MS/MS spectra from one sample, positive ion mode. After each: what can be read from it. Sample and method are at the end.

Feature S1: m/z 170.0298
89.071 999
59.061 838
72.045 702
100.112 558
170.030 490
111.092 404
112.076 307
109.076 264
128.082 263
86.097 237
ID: No confident match or formula. It comes off at 7.5 min.

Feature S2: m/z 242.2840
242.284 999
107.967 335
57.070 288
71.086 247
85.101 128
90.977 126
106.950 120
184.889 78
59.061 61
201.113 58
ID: Peaks explained: 85.101 C6H13+, 71.086 C5H11+, 57.070 C4H9+. Composition C16H36N+; not identified further. It comes off at 7.7 min.

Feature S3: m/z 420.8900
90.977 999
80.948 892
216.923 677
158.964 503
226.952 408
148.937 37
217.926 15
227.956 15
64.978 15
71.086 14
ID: Likely inorganic or metal-containing ion. It comes off at 7.7 min.

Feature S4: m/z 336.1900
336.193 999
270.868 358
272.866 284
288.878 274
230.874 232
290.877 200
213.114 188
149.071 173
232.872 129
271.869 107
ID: Unknown. It comes off at 7.8 min.

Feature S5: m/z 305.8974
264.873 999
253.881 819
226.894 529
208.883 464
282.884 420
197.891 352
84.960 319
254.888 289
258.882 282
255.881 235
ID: Likely inorganic or metal-containing ion. It comes off at 7.8 min.

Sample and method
MS platform: Q Exactive
Run type: medium control
Material: water
Data set: ONR RatStudy
Keywords: Sleep Deprivation
